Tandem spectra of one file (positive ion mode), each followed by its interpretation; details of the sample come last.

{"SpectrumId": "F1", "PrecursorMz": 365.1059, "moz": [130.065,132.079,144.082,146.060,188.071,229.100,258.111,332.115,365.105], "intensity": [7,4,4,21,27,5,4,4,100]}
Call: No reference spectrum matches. Formula: undetermined. Low-mass fragments fit 144.082 C10H10N+, 130.065 C9H8N+. Elutes at 46 s.

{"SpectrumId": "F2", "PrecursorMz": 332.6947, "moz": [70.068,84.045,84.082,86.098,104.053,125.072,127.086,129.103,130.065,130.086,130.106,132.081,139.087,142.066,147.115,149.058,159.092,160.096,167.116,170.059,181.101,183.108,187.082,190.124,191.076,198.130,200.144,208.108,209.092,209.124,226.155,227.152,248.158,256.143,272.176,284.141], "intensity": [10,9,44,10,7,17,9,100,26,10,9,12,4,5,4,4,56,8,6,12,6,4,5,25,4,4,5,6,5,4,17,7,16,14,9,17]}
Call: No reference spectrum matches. Formula: undetermined. Low-mass fragments fit 132.081 C9H10N+, 130.065 C9H8N+, 129.103 C6H13N2O+, 84.045 C4H6NO+. Elutes at 196 s.

{"SpectrumId": "F3", "PrecursorMz": 664.3158, "moz": [145.088,163.096,188.105,203.103,216.099,217.100,219.143,231.099,285.120,286.100,300.120,303.126,318.132,329.181,330.158,335.160,347.135,416.213,417.202,434.222,446.188,533.224,534.223,622.029,623.038,664.311], "intensity": [9,8,8,30,19,5,6,43,8,6,11,6,9,5,9,10,5,8,6,10,6,6,7,100,9,13], "annotation": ["","","","C8H15N2O4+","","","","","C11H17N4O5+","C6H16N5O8+","C12H18N3O6+","","C13H16N7O3+","C13H29O9+","C16H20N5O3+","C17H23N2O5+","C15H23O9+","C16H34NO11+","","C12H32N7O10+","","","C24H32N5O9+","","","C26H46N7O13+ (precursor)"]}
Call: Ion C26H46N7O13+, likely [M+H]+ of C26H45N7O13; structure open. Class: Carboxylic acids and derivatives. A better scan would help confirm this. (p = 0.88). Elutes at 63 s.
Chance of each structure for C26H45N7O13 [M+H]+: CC(C)CC(NC(=O)C(CO)NC(=O)C(CCC(N)=O)NC(=O)C(CO)NC(=O)C(CCC(=O)O)NC(=O)C(N)C(C)O)C(=O)O (in silico) 10% | none of these 90%

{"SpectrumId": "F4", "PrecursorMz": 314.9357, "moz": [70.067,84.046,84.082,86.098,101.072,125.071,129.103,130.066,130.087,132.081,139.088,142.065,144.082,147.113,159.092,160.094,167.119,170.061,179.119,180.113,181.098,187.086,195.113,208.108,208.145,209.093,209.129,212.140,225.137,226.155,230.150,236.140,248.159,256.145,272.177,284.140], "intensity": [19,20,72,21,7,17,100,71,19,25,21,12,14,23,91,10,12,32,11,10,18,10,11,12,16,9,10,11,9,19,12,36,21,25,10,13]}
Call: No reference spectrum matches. Formula: undetermined. Elutes at 191 s.

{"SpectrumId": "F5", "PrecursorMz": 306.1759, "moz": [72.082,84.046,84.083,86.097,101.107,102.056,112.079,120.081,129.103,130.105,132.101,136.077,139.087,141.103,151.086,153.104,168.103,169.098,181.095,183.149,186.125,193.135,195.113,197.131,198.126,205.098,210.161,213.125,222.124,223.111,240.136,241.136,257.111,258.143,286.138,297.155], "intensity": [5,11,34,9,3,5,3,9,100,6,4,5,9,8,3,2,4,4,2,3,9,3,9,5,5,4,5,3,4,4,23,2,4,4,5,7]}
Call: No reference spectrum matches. Formula: undetermined. Low-mass fragments fit 141.103 C7H13N2O+, 139.087 C7H11N2O+, 86.097 C5H12N+. Elutes at 52 s.

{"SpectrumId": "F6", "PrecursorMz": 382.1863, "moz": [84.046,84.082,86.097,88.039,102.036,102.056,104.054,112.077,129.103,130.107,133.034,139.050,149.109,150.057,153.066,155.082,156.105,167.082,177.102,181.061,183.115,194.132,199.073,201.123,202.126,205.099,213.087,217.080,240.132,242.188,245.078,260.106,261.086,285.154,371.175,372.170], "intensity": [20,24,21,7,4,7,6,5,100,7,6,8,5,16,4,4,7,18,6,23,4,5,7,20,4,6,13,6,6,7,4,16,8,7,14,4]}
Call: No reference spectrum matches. Formula: undetermined. Low-mass fragments fit 129.103 C6H13N2O+, 88.039 C3H6NO2+, 86.097 C5H12N+, 84.082 C5H10N+. Elutes at 95 s.

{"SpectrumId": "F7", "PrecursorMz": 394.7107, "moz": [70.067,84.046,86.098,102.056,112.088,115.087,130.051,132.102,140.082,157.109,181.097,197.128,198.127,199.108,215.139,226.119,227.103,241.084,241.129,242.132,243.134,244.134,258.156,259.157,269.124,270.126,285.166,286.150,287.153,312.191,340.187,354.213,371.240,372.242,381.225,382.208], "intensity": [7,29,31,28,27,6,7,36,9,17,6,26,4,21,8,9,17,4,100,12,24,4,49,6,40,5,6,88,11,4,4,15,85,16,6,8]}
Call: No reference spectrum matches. Formula: undetermined. Low-mass fragments fit 157.109 C6H13N4O+, 140.082 C6H10N3O+, 132.102 C6H14NO2+, 130.051 C5H8NO3+, 115.087 C5H11N2O+, 112.088 C5H10N3+, 102.056 C4H8NO2+. Elutes at 198 s.

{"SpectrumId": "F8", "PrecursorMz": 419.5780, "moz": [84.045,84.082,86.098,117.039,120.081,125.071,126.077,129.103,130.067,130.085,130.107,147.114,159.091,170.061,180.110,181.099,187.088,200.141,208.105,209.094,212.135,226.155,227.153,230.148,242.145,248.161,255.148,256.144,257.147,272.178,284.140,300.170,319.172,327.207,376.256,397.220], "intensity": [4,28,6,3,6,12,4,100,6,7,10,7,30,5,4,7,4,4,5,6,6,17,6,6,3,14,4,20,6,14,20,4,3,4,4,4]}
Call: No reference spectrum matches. Formula: undetermined. Low-mass fragments fit 129.103 C6H13N2O+, 125.071 C6H9N2O+, 120.081 C8H10N+. Elutes at 194 s.

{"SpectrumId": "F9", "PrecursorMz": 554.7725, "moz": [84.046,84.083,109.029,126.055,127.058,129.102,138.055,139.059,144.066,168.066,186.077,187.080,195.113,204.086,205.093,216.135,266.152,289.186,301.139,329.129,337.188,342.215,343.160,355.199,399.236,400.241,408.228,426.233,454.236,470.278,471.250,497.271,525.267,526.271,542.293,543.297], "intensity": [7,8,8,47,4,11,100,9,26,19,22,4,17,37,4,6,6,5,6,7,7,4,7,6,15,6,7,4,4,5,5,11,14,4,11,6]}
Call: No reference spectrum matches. Formula: undetermined. Low-mass fragments fit 168.066 C8H10NO3+, 144.066 C6H10NO3+, 138.055 C7H8NO2+, 129.102 C6H13N2O+, 126.055 C6H8NO2+, 109.029 C6H5O2+. Elutes at 58 s.

{"SpectrumId": "F10", "PrecursorMz": 556.2750, "moz": [70.067,84.083,119.051,120.081,121.085,129.103,133.062,136.076,137.080,199.108,216.099,227.102,232.132,240.136,258.146,263.138,268.129,283.144,284.145,311.141,312.672,315.166,321.187,327.171,335.182,344.192,355.198,356.200,373.170,392.699,401.210,401.710,442.229,443.255,459.256,552.276], "intensity": [3,3,3,60,6,18,16,100,7,11,11,11,3,10,3,5,3,34,8,5,5,6,12,3,3,4,12,3,3,3,19,9,9,3,5,3], "annotation": ["","","","C8H10N+","","C6H13N2O+","C4H9N2O3+","C8H10NO+","","C9H15N2O3+","C8H14N3O4+","C8H13N5O3+•","","","","","","C15H17N5O+•","","C18H19N2O3+","","","C22H25O2+","","","","C16H27N4O5+","","","","C22H29N2O5+","","C19H32N5O7+","","",""]}
Call: Ion C28H38N5O7+, likely [M+H]+ of C28H37N5O7; structure open. (p = 0.80). Elutes at 183 s.

{"SpectrumId": "F11", "PrecursorMz": 254.1616, "moz": [70.067,98.061,122.097,125.072,154.074,167.118,194.130,195.113,196.116,254.161], "intensity": [3,10,4,24,3,27,4,100,8,8], "annotation": ["","C5H8NO+","","C6H9N2O+","","C9H15N2O+","C10H16N3O+","C10H15N2O2+","","C11H20N5O2+ (precursor)"]}
Call: Tentatively Verpacamide A, NC(N)=NCCCC1NC(=O)C2CCCN2C1=O or a related isomer (C11H19N5O2, [M+H]+). Class: Carboxylic acids and derivatives. (p = 0.68). Elutes at 25 s.
Chance of each structure for C11H19N5O2 [M+H]+: Verpacamide A, NC(N)=NCCCC1NC(=O)C2CCCN2C1=O 68% | none of these 32%

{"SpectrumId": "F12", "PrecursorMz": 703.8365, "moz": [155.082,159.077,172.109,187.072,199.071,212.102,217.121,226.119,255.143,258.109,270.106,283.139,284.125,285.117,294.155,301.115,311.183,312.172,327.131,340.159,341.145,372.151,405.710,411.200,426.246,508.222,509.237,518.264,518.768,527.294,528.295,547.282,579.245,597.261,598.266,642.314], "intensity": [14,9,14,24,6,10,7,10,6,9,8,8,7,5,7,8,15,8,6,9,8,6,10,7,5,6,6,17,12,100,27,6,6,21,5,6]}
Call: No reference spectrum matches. Formula: undetermined. Low-mass fragments fit 172.109 C7H14N3O2+, 159.077 C6H11N2O3+, 155.082 C7H11N2O2+. Elutes at 176 s.

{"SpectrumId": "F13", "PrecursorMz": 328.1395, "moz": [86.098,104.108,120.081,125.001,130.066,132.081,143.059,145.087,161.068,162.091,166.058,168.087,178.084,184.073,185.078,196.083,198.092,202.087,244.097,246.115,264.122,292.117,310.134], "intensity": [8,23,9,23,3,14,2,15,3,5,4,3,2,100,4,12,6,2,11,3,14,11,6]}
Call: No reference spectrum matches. Candidate ion formulas, none certain: C15H22NO7+ (62% of fragment height). Under C15H22NO7+: fragment formulas: 244.097 C14H14NO3+, 198.092 C13H12NO+, 196.083 C6H14NO6+, 145.087 C7H13O3+. Elutes at 32 s.

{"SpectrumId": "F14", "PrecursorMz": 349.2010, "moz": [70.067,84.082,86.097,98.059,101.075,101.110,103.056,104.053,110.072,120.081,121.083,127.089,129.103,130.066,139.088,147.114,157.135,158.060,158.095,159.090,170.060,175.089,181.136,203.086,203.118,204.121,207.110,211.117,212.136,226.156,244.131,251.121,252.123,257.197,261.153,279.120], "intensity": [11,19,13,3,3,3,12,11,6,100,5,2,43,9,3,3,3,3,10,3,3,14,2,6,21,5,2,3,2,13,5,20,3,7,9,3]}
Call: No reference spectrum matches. Formula: undetermined. Low-mass fragments fit 130.066 C9H8N+, 129.103 C6H13N2O+, 120.081 C8H10N+, 110.072 C5H8N3+, 86.097 C5H12N+, 84.082 C5H10N+. Elutes at 192 s.

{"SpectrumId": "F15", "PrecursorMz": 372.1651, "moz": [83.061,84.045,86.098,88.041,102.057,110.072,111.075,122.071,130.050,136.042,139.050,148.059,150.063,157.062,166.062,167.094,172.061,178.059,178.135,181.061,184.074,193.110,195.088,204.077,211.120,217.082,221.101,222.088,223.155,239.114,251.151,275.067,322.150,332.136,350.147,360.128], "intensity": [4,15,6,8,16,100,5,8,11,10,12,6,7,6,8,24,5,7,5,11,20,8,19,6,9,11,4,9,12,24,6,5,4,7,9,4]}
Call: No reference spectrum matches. Formula: undetermined. Low-mass fragments fit 130.050 C5H8NO3+, 122.071 C6H8N3+. Elutes at 49 s.

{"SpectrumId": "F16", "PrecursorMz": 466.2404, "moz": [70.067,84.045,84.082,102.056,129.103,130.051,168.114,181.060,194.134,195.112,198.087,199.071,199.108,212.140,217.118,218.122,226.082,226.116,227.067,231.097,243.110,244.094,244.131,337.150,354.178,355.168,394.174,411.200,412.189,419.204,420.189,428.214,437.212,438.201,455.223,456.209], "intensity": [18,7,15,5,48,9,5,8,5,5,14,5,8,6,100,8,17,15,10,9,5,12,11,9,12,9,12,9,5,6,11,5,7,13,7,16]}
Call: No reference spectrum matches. Formula: undetermined. Low-mass fragments fit 130.051 C5H8NO3+, 129.103 C6H13N2O+, 84.082 C5H10N+. Elutes at 170 s.

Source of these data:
Source given for the study: food fermentation metagenome
Acquired on: maXis
Method: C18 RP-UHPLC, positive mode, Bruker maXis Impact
Material: yogurt (milk with yogurt culture)
Treatment: fermented with yogurt culture
Extract: ethanol
Study: Qiime2 Metabolomics Plugin - Tutorial - Longitudinal Data
